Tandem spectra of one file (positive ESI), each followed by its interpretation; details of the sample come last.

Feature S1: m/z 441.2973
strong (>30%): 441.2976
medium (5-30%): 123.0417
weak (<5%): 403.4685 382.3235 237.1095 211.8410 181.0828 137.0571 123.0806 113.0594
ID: Ion formula probably C26H42NaO4+. This scan alone may not settle the call. Confidence 0.84. Retention time: 8.9 min.
Possible structures for C26H42O4 [M+Na]+ (probability): 0.19 Diisononyl phthalate, CC(C)CCCCCCOC(=O)c1ccccc1C(=O)OCCCCCCC(C)C | 0.81 none of these
Fragment ions: 113.0594 C6H9O2+ | 123.0417 C5H8NaO2+ | 137.0571 C6H10NaO2+ | 181.0828 C8H14NaO3+ | 237.1095 C11H18NaO4+ | 441.2976 precursor

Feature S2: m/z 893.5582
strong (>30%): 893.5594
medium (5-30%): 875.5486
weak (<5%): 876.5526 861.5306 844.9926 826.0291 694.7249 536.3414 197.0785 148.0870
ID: Losses from the precursor: H2O to 875.5486, CH4O to 861.5306. Retention time: 10.0 min.

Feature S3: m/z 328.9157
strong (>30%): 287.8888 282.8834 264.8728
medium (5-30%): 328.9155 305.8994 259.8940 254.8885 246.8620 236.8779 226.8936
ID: Reads as inorganic or metal-containing ion. Confidence 0.80. Retention time: 11.0 min.

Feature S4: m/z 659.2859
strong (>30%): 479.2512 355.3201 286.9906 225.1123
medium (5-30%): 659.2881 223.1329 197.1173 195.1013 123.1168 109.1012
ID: Fragments with one fitting formula: 123.1168 C9H15+, 109.1012 C8H13+. Retention time: 8.3 min.

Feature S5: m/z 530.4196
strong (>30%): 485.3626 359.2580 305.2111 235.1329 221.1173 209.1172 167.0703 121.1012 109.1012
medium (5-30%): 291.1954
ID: Ion formula probably C33H56NO4+. Confidence 0.60. Retention time: 8.6 min.
Fragment ions: 109.1012 C8H13+ | 121.1012 C9H13+ | 167.0703 C9H11O3+ | 209.1172 C12H17O3+ | 221.1173 C13H17O3+ | 235.1329 C14H19O3+ | 291.1954 C18H27O3+ | 305.2111 C19H29O3+ | 359.2580 C23H35O3+ | 485.3626 C31H49O4+

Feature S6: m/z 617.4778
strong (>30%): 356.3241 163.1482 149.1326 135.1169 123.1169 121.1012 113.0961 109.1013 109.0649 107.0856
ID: Ion formula probably C38H65O6+. Confidence 0.60. Retention time: 8.4 min.
Fragment ions: 107.0856 C8H11+ | 109.0649 C7H9O+ | 109.1013 C8H13+ | 113.0961 C7H13O+ | 121.1012 C9H13+ | 123.1169 C9H15+ | 135.1169 C10H15+ | 149.1326 C11H17+ | 163.1482 C12H19+

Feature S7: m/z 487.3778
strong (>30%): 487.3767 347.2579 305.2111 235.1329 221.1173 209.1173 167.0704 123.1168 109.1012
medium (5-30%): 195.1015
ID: Ion formula probably C31H51O4+. Confidence 0.85. Retention time: 8.5 min.
Fragment ions: 109.1012 C8H13+ | 123.1168 C9H15+ | 167.0704 C9H11O3+ | 195.1015 C11H15O3+ | 209.1173 C12H17O3+ | 221.1173 C13H17O3+ | 235.1329 C14H19O3+ | 305.2111 C19H29O3+ | 347.2579 C22H35O3+ | 487.3767 precursor

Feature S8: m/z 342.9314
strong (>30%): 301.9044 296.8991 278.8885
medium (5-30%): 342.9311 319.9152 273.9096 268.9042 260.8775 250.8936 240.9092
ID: Reads as inorganic or metal-containing ion. Confidence 0.80. Retention time: 11.0 min.

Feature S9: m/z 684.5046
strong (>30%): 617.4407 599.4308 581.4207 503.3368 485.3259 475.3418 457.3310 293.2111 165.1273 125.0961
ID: Unknown. Retention time: 8.8 min.

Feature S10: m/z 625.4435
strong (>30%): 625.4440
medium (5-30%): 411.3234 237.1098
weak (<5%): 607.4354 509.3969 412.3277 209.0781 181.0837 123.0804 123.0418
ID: Ion formula probably C37H62NaO6+. Confidence 0.64. Retention time: 8.3 min.
Fragment ions: 123.0418 C5H8NaO2+ | 181.0837 C8H14NaO3+ | 237.1098 C11H18NaO4+ | 411.3234 C26H44NaO2+ | 625.4440 precursor

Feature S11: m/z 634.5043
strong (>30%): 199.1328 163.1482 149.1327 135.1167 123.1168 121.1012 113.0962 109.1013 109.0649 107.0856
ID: Ion formula probably C38H68NO6+. Confidence 0.81. Retention time: 8.4 min.
Fragment ions: 107.0856 C8H11+ | 109.0649 C7H9O+ | 109.1013 C8H13+ | 113.0962 C7H13O+ | 121.1012 C9H13+ | 123.1168 C9H15+ | 135.1167 C10H15+ | 149.1327 C11H17+ | 163.1482 C12H19+ | 199.1328 C11H19O3+

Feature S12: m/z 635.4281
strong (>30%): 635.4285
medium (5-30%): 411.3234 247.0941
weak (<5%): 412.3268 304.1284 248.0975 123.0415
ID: Ion formula probably C38H60NaO6+. Confidence 0.70. Retention time: 8.3 min.
Fragment ions: 247.0941 C12H16NaO4+ | 411.3234 C26H44NaO2+ | 635.4285 precursor

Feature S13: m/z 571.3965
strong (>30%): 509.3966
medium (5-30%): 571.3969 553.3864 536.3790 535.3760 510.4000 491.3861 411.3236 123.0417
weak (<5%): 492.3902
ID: Losses from the precursor: H2O to 553.3864, 2 H2O to 535.3760. Retention time: 8.4 min.

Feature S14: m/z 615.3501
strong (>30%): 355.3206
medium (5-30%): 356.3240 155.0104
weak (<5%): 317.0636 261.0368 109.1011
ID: Likely the lipid LPI 19:0 (C28H55O12P, [M+H]+). Confidence 0.88. Retention time: 10.8 min.
Fragment ions: 155.0104 C3H8O5P+ | 355.3206 C22H43O3+

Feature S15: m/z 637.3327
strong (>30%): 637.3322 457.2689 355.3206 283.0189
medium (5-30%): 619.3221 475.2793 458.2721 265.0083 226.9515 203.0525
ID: C28H55NaO12P+; most likely C28H55O12P as [M+Na]+. No structure assigned. Likely class: Glycerophospholipids. Confidence 0.98. Retention time: 10.7 min.
Fragment ions: 203.0525 C6H12NaO6+ | 265.0083 C6H11NaO8P+ | 283.0189 C6H13NaO9P+ | 355.3206 C22H43O3+ | 457.2689 C22H43NaO6P+ | 475.2793 C22H45NaO7P+ | 619.3221 C28H53NaO11P+ | 637.3322 precursor

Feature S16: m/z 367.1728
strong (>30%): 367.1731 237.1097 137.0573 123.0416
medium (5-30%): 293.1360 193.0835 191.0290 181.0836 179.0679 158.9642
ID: C17H28NaO7+; most likely C17H28O7 as [M+Na]+. No structure assigned. Confidence 0.83. Retention time: 10.7 min.
Fragment ions: 123.0416 C5H8NaO2+ | 137.0573 C6H10NaO2+ | 179.0679 C8H12NaO3+ | 181.0836 C8H14NaO3+ | 193.0835 C9H14NaO3+ | 237.1097 C11H18NaO4+ | 293.1360 C14H22NaO5+ | 367.1731 precursor

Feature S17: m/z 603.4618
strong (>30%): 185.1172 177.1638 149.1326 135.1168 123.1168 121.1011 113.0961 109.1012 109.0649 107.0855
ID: Ion formula probably C37H63O6+. Confidence 0.84. Retention time: 8.3 min.
Fragment ions: 107.0855 C8H11+ | 109.0649 C7H9O+ | 109.1012 C8H13+ | 113.0961 C7H13O+ | 121.1011 C9H13+ | 123.1168 C9H15+ | 135.1168 C10H15+ | 149.1326 C11H17+ | 177.1638 C13H21+ | 185.1172 C10H17O3+

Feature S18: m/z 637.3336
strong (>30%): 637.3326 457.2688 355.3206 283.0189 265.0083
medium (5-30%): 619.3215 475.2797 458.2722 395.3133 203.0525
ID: C28H55NaO12P+; most likely C28H55O12P as [M+Na]+. No structure assigned. Likely class: Glycerophospholipids. Confidence 0.97. Retention time: 8.4 min.
Fragment ions: 203.0525 C6H12NaO6+ | 265.0083 C6H11NaO8P+ | 283.0189 C6H13NaO9P+ | 355.3206 C22H43O3+ | 395.3133 C22H44NaO4+ | 457.2688 C22H43NaO6P+ | 475.2797 C22H45NaO7P+ | 619.3215 C28H53NaO11P+ | 637.3326 precursor

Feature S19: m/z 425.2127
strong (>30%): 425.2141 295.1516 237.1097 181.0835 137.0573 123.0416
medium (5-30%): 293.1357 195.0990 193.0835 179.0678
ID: C20H34NaO8+; most likely C20H34O8 as [M+Na]+. No structure assigned. Confidence 0.85. Retention time: 10.0 min.
Fragment ions: 123.0416 C5H8NaO2+ | 137.0573 C6H10NaO2+ | 179.0678 C8H12NaO3+ | 181.0835 C8H14NaO3+ | 193.0835 C9H14NaO3+ | 195.0990 C9H16NaO3+ | 237.1097 C11H18NaO4+ | 293.1357 C14H22NaO5+ | 295.1516 C14H24NaO5+ | 425.2141 precursor

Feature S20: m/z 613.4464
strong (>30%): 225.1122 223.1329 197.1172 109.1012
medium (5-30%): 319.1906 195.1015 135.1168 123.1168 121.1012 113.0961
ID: Ion formula probably C38H61O6+. Confidence 0.87. Retention time: 8.3 min.
Fragment ions: 109.1012 C8H13+ | 113.0961 C7H13O+ | 121.1012 C9H13+ | 123.1168 C9H15+ | 135.1168 C10H15+ | 195.1015 C11H15O3+ | 197.1172 C11H17O3+ | 223.1329 C13H19O3+ | 225.1122 C12H17O4+ | 319.1906 C19H27O4+

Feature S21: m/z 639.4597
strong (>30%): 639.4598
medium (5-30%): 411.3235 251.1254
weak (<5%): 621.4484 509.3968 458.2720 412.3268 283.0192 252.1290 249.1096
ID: Ion formula probably C38H64NaO6+. Confidence 0.52. Retention time: 8.4 min.
Fragment ions: 251.1254 C12H20NaO4+ | 411.3235 C26H44NaO2+ | 621.4484 C38H62NaO5+ | 639.4598 precursor

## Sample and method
Organism: Streptomyces sp.
Mass spectrometer: Q Exactive
Study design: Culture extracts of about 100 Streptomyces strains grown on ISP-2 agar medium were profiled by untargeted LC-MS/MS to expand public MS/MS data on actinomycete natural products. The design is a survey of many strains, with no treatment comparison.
Material: culture extract
Medium: ISP-2 agar
Time: 14 days
Extract: methanol
Method: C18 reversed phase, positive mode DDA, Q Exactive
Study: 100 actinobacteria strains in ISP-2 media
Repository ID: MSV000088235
